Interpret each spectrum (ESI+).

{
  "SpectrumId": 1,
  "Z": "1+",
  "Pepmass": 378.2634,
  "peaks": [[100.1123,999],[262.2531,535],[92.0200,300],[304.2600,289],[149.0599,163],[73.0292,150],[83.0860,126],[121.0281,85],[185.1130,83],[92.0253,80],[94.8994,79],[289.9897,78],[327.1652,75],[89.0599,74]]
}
Tentative composition C22H36NO4+. RT 181 s.
Peak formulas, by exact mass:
- 73.0292 C3H5O2+
- 83.0860 C6H11+
- 100.1123 C6H14N+
- 121.0281 C7H5O2+
- 149.0599 C9H9O2+
- 262.2531 C18H32N+ (loss of C4H4O4)

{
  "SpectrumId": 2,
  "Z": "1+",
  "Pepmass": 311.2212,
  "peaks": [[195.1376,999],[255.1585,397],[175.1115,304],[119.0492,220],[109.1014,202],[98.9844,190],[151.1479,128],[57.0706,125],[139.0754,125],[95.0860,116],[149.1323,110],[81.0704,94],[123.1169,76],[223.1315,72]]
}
Tentative composition C18H31O4+. RT 175 s.
Peak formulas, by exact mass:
- 57.0706 C4H9+
- 81.0704 C6H9+
- 95.0860 C7H11+
- 109.1014 C8H13+
- 119.0492 C8H7O+ (loss of C10H24O3)
- 123.1169 C9H15+ (loss of C9H16O4)
- 139.0754 C8H11O2+ (loss of C10H20O2)
- 149.1323 C11H17+ (loss of C7H14O4)
- 151.1479 C11H19+ (loss of C7H12O4)
- 195.1376 C12H19O2+ (loss of C6H12O2)

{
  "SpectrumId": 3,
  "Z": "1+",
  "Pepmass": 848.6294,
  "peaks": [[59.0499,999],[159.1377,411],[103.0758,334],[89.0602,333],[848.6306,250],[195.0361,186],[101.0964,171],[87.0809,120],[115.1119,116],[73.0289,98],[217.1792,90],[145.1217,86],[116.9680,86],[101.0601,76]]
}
Ion C42H90NO15+, likely [M+NH4]+ of C42H86O15; structure open. RT 169 s.
Peak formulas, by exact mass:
- 59.0499 C3H7O+
- 73.0289 C3H5O2+
- 87.0809 C5H11O+
- 89.0602 C4H9O2+
- 101.0601 C5H9O2+
- 101.0964 C6H13O+
- 103.0758 C5H11O2+
- 115.1119 C7H15O+
- 159.1377 C9H19O2+
- 848.6306 C42H90NO15+ precursor

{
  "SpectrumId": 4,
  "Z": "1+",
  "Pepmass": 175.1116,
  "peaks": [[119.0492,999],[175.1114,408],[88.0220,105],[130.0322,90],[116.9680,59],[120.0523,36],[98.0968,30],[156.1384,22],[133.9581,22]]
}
Tentative composition C12H15O+. May be an in-source fragment. RT 176 s.
Peak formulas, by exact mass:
- 119.0492 C8H7O+ (loss of C4H8)
- 175.1114 C12H15O+ precursor

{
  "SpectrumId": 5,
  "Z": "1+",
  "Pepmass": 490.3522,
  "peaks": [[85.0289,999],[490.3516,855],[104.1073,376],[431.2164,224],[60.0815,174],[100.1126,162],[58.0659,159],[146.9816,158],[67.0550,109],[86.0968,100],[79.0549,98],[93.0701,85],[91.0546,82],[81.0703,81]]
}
Tentative composition C29H48NO5+. RT 170 s.
Peak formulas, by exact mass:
- 58.0659 C3H8N+
- 60.0815 C3H10N+
- 67.0550 C5H7+
- 79.0549 C6H7+
- 81.0703 C6H9+
- 85.0289 C4H5O2+
- 86.0968 C5H12N+
- 91.0546 C7H7+
- 93.0701 C7H9+
- 100.1126 C6H14N+
- 104.1073 C5H14NO+
- 490.3516 C29H48NO5+ precursor

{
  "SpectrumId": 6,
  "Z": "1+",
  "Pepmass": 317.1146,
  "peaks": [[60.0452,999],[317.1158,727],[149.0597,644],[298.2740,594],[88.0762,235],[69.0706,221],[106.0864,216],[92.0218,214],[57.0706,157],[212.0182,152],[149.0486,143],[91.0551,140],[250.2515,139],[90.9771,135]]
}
By mass alone: 106.0864 C4H12NO2+, 88.0762 C4H10NO+, 69.0706 C5H9+. Formula: undetermined. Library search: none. RT 177 s.

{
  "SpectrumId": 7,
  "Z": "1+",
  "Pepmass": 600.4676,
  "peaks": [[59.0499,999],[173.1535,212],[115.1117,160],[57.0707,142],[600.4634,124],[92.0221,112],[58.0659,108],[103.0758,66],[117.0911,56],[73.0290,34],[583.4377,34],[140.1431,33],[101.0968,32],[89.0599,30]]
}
Ion C30H66NO10+, likely [M+NH4]+ of C30H62O10; structure open. RT 178 s.
Peak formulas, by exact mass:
- 57.0707 C4H9+
- 59.0499 C3H7O+
- 103.0758 C5H11O2+
- 115.1117 C7H15O+
- 117.0911 C6H13O2+
- 173.1535 C10H21O2+
- 600.4634 C30H66NO10+ precursor

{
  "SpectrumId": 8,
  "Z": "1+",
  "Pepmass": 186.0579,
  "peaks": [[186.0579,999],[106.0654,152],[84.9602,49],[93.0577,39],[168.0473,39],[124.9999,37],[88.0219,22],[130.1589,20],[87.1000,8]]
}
Tentative composition C8H12NO2S+. This spectrum alone may not be enough to confirm it. RT 182 s.
Peak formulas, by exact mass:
- 88.0219 C3H6NS+ (loss of C5H6O2)
- 93.0577 C6H7N+•
- 106.0654 C7H8N+ (loss of CH4O2S)
- 168.0473 C8H10NOS+ (loss of H2O)
- 186.0579 C8H12NO2S+ precursor

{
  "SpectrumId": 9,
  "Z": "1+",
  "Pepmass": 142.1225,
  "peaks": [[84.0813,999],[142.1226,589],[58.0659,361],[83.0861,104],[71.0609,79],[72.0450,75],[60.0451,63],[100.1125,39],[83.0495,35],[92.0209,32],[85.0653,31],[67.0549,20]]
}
Ion C8H16NO+, likely [M+H]+ of C8H15NO; structure open. RT 179 s.
Peak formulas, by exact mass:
- 58.0659 C3H8N+ (loss of C5H8O)
- 60.0451 C2H6NO+ (loss of C6H10)
- 72.0450 C3H6NO+ (loss of C5H10)
- 83.0861 C6H11+ (loss of C2H5NO)
- 84.0813 C5H10N+ (loss of C3H6O)
- 142.1226 C8H16NO+ precursor

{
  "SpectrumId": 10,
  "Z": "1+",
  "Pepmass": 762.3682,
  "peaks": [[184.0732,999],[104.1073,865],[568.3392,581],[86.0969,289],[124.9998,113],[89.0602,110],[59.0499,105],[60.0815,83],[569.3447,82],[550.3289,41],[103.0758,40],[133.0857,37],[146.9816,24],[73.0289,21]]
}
By mass alone: 104.1073 C5H14NO+, 89.0602 C4H9O2+, 86.0969 C5H12N+. Commonly read as 104.1073 (choline), though other structures fit. Formula: undetermined. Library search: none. RT 180 s.

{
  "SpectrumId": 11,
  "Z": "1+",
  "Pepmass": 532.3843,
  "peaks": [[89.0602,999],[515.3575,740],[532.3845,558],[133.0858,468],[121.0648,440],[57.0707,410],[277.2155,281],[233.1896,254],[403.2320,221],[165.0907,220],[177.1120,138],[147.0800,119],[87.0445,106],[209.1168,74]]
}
[M+NH4]+ of C28H50O8, probably CC(C)(C)CC(C)(C)c1ccc(OCCOCCOCCOCCOCCOCCOCCO)cc1. Likely class: Benzene and substituted derivatives. RT 175 s.
Peak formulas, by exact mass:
- 57.0707 C4H9+ from *C(C)(C)C
- 87.0445 C4H7O2+
- 121.0648 C8H9O+
- 147.0800 C10H11O+
- 165.0907 C10H13O2+
- 209.1168 C12H17O3+
- 233.1896 C16H25O+ from *CCOc1ccc(C(C)(C)CC(C)(C)C)cc1
- 515.3575 C28H51O8+ (loss of NH3)
- 532.3845 C28H54NO8+ precursor
Candidates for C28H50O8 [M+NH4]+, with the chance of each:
- CC(C)(C)CC(C)(C)c1ccc(OCCOCCOCCOCCOCCOCCOCCO)cc1 75%
- something else 25%

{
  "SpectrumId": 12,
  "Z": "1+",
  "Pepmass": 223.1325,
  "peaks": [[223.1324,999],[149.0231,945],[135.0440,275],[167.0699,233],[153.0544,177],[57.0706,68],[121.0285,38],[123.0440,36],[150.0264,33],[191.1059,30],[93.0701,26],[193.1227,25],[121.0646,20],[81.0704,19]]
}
Ion C13H19O3+, likely [M+H]+ of C13H18O3; structure open. RT 175 s.

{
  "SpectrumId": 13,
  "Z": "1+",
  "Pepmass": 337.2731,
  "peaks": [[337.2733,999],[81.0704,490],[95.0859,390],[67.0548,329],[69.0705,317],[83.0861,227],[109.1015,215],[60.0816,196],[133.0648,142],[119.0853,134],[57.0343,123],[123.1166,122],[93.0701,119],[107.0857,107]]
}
Probably MG 18:2, C21H38O4, as [M+H-H2O]+. RT 173 s.
Peak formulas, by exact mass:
- 57.0343 C3H5O+
- 67.0548 C5H7+
- 69.0705 C5H9+
- 81.0704 C6H9+
- 83.0861 C6H11+
- 93.0701 C7H9+
- 95.0859 C7H11+
- 107.0857 C8H11+
- 109.1015 C8H13+
- 119.0853 C9H11+
- 123.1166 C9H15+
- 133.0648 C9H9O+
- 337.2733 C21H37O3+ precursor

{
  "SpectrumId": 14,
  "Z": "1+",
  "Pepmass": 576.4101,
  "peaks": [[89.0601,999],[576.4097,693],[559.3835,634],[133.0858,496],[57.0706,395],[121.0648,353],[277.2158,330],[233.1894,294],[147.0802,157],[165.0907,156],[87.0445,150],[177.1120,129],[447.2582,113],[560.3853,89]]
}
Tentatively Anapoe-X-114, CC(C)(C)CC(C)(C)c1ccc(OCCOCCOCCOCCOCCOCCOCCOCCO)cc1 (C30H54O9, [M+NH4]+). RT 172 s.
Peak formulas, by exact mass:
- 57.0706 C4H9+
- 87.0445 C4H7O2+
- 89.0601 C4H9O2+
- 121.0648 C8H9O+
- 133.0858 C6H13O3+
- 147.0802 C10H11O+
- 165.0907 C10H13O2+
- 177.1120 C8H17O4+
- 559.3835 C30H55O9+ (loss of NH3)
- 576.4097 C30H58NO9+ precursor
Candidates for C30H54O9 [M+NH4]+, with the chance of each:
- Anapoe-X-114, CC(C)(C)CC(C)(C)c1ccc(OCCOCCOCCOCCOCCOCCOCCOCCO)cc1 54%
- CCCCCCCCc1ccc(OCCOCCOCCOCCOCCOCCOCCOCCO)cc1 11%
- something else 35%

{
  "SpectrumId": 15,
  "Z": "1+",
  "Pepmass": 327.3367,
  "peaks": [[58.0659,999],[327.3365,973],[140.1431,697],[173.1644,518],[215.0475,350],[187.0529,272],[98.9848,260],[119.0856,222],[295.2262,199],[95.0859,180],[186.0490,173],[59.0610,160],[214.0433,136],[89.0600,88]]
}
Tentative composition C20H43N2O+. This spectrum alone may not be enough to confirm it. RT 171 s.
Peak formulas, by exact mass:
- 58.0659 C3H8N+
- 59.0610 C2H7N2+
- 95.0859 C7H11+
- 119.0856 C9H11+
- 140.1431 C9H18N+ (loss of C11H25NO)
- 173.1644 C9H21N2O+ (loss of C11H22)
- 327.3365 C20H43N2O+ precursor

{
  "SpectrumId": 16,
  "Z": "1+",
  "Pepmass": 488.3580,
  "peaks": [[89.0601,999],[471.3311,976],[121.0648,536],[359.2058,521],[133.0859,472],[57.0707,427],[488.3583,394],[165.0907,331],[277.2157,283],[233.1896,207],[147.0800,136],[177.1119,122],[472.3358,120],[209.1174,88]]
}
[M+NH4]+ of C26H46O7, probably CC(C)(C)CC(C)(C)c1ccc(OCCOCCOCCOCCOCCOCCO)cc1. Likely class: Benzene and substituted derivatives. RT 179 s.
Peak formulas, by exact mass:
- 57.0707 C4H9+ from *C(C)(C)C
- 121.0648 C8H9O+
- 147.0800 C10H11O+
- 165.0907 C10H13O2+
- 209.1174 C12H17O3+
- 233.1896 C16H25O+ from *CCOc1ccc(C(C)(C)CC(C)(C)C)cc1
- 488.3583 C26H50NO7+ precursor
Candidates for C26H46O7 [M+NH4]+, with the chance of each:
- CC(C)(C)CC(C)(C)c1ccc(OCCOCCOCCOCCOCCOCCO)cc1 78%
- something else 22%

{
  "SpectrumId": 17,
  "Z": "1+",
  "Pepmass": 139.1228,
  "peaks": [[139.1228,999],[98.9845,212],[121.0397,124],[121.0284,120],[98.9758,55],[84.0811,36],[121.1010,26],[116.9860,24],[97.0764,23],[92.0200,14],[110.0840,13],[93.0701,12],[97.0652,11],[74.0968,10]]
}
Tentative composition C8H15N2+. This spectrum alone may not be enough to confirm it. RT 174 s.

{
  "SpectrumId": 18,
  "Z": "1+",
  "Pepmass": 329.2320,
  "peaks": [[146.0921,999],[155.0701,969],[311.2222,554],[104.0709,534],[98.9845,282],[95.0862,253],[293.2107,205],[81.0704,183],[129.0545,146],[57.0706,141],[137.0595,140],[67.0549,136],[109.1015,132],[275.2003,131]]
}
Composition C18H33O5+; not identified further. RT 179 s.
Peak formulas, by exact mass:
- 57.0706 C4H9+
- 67.0549 C5H7+
- 81.0704 C6H9+
- 95.0862 C7H11+
- 109.1015 C8H13+
- 129.0545 C6H9O3+
- 137.0595 C8H9O2+ (loss of C10H24O3)
- 155.0701 C8H11O3+ (loss of C10H22O2)
- 275.2003 C18H27O2+ (loss of 3 H2O)
- 311.2222 C18H31O4+ (loss of H2O)

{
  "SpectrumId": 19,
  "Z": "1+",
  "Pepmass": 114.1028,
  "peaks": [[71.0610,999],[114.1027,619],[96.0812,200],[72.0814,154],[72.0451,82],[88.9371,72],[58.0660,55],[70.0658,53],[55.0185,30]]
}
Ion C5H12N3+, likely [M+H]+ of C5H11N3; structure open. RT 169 s.
Peak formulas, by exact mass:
- 58.0660 C3H8N+ (loss of C2H4N2)
- 70.0658 C4H8N+ (loss of CH4N2)
- 71.0610 C3H7N2+ (loss of C2H5N)
- 72.0814 C4H10N+ (loss of CH2N2)
- 114.1027 C5H12N3+ precursor

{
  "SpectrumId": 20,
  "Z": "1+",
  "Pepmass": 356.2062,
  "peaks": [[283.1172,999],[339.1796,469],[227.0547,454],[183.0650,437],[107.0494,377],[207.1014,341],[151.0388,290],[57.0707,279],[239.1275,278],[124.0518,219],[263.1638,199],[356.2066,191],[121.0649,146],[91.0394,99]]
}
Ion C18H30NO6+, likely [M+NH4]+ of C18H26O6; structure open. RT 172 s.
Peak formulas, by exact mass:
- 57.0707 C4H9+
- 91.0394 C3H7O3+
- 107.0494 C7H7O+
- 121.0649 C8H9O+
- 124.0518 C7H8O2+•
- 151.0388 C8H7O3+
- 183.0650 C9H11O4+ (loss of C9H19NO2)
- 207.1014 C12H15O3+ (loss of C6H15NO3)
- 227.0547 C10H11O6+ (loss of C8H19N)
- 239.1275 C13H19O4+ (loss of C5H11NO2)
- 263.1638 C16H23O3+ (loss of C2H7NO3)
- 356.2066 C18H30NO6+ precursor

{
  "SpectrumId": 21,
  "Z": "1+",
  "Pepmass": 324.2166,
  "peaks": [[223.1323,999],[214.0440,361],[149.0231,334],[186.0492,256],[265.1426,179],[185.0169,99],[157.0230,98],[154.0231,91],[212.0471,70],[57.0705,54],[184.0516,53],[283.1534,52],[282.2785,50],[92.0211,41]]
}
Ion C18H30NO4+, likely [M+NH4]+ of C18H26O4; structure open. RT 175 s.

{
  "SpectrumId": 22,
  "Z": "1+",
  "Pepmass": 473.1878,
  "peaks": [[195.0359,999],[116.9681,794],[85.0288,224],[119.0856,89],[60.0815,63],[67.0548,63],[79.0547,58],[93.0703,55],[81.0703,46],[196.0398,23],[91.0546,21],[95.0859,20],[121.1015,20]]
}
By mass alone: 119.0856 C9H11+, 93.0703 C7H9+, 85.0288 C4H5O2+, 79.0547 C6H7+, 67.0548 C5H7+, 60.0815 C3H10N+. Commonly read as 85.0288 (the acylcarnitine marker), though other structures fit. Formula: undetermined. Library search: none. RT 176 s.

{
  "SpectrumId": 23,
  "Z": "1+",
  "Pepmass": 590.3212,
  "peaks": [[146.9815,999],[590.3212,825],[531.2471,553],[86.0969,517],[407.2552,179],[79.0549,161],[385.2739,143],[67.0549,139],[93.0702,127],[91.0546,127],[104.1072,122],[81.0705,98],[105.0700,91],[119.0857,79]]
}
Tentatively the lipid LPC 22:6 (C30H50NO7P, [M+Na]+). RT 173 s.
Peak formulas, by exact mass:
- 67.0549 C5H7+
- 79.0549 C6H7+
- 81.0705 C6H9+
- 86.0969 C5H12N+
- 91.0546 C7H7+
- 93.0702 C7H9+
- 104.1072 C5H14NO+
- 105.0700 C8H9+
- 119.0857 C9H11+
- 146.9815 C2H5NaO4P+
- 385.2739 C25H37O3+
- 407.2552 C18H41NaO6P+ (loss of C12H9NO)
- 590.3212 C30H50NNaO7P+ precursor

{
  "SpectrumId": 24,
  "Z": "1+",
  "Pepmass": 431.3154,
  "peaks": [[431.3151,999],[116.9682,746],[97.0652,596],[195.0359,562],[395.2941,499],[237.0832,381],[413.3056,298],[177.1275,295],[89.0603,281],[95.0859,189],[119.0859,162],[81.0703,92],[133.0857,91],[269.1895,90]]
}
Composition C27H43O4+; not identified further. Likely class: Steroids and steroid derivatives. RT 176 s.
Peak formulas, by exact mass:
- 81.0703 C6H9+
- 95.0859 C7H11+
- 97.0652 C6H9O+
- 119.0859 C9H11+
- 177.1275 C12H17O+
- 395.2941 C27H39O2+ (loss of 2 H2O)
- 413.3056 C27H41O3+ (loss of H2O)
- 431.3151 C27H43O4+ precursor

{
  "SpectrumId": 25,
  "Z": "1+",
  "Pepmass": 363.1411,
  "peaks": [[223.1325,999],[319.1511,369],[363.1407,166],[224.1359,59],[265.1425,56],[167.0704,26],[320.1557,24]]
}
Ion C17H24NaO7+, likely [M+Na]+ of C17H24O7; structure open. RT 176 s.
Peak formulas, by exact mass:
- 223.1325 C13H19O3+ (loss of C4H5NaO4)
- 265.1425 C13H22NaO4+ (loss of C4H2O3)
- 363.1407 C17H24NaO7+ precursor

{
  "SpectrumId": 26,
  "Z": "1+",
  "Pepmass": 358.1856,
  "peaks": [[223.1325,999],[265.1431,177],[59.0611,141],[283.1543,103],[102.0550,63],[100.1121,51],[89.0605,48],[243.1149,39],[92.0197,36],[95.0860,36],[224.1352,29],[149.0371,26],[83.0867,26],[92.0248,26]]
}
Tentative composition C17H28NO7+. RT 177 s.
Peak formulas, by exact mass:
- 89.0605 C4H9O2+
- 223.1325 C13H19O3+ (loss of C4H9NO4)
- 265.1431 C15H21O4+ (loss of C2H7NO3)
- 283.1543 C15H23O5+ (loss of C2H5NO2)

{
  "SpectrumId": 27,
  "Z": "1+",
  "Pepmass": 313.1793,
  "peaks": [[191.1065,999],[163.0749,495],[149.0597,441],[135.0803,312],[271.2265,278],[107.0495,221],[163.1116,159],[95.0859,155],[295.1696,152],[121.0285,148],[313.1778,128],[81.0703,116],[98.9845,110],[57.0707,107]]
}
Ion C20H25O3+, likely [M+H]+ of C20H24O3; structure open. RT 178 s.
Peak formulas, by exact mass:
- 57.0707 C4H9+
- 81.0703 C6H9+
- 95.0859 C7H11+
- 107.0495 C7H7O+
- 121.0285 C7H5O2+ (loss of C13H20O)
- 135.0803 C9H11O+ (loss of C11H14O2)
- 149.0597 C9H9O2+ (loss of C11H16O)
- 163.0749 C10H11O2+ (loss of C10H14O)
- 163.1116 C11H15O+ (loss of C9H10O2)
- 191.1065 C12H15O2+ (loss of C8H10O)
- 295.1696 C20H23O2+ (loss of H2O)
- 313.1778 C20H25O3+ precursor
Candidates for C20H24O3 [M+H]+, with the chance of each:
- 2-[[4-[2-(4-ethoxyphenyl)propan-2-yl]phenoxy]methyl]oxirane, CCOc1ccc(C(C)(C)c2ccc(OCC3CO3)cc2)cc1 22%
- COc1ccc(C(C)(C)c2ccc(OC(C)=O)c(C)c2)cc1C 6%
- CCOc1ccc(C(C(=O)CC)c2ccc(OCC)cc2)cc1 (in silico) 4%
- something else 68%

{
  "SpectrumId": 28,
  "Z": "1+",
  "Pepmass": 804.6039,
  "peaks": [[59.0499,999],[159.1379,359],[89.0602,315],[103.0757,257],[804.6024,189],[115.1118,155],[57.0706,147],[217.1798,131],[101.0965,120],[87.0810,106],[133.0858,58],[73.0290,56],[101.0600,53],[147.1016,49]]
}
Tentative composition C40H86NO14+. RT 178 s.
Peak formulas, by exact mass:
- 57.0706 C4H9+
- 59.0499 C3H7O+
- 73.0290 C3H5O2+
- 87.0810 C5H11O+
- 89.0602 C4H9O2+
- 101.0600 C5H9O2+
- 101.0965 C6H13O+
- 103.0757 C5H11O2+
- 115.1118 C7H15O+
- 133.0858 C6H13O3+
- 147.1016 C7H15O3+
- 159.1379 C9H19O2+
- 217.1798 C12H25O3+
- 804.6024 C40H86NO14+ precursor

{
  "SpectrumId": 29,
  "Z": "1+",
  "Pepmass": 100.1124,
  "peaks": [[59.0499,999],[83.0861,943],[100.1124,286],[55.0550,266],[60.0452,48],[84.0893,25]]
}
Composition C6H14N+; not identified further. RT 176 s.
Peak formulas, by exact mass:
- 55.0550 C4H7+ (loss of C2H7N)
- 83.0861 C6H11+ (loss of NH3)
- 100.1124 C6H14N+ precursor

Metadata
Source: Homo sapiens
MS platform: Q-Exactive MS
Study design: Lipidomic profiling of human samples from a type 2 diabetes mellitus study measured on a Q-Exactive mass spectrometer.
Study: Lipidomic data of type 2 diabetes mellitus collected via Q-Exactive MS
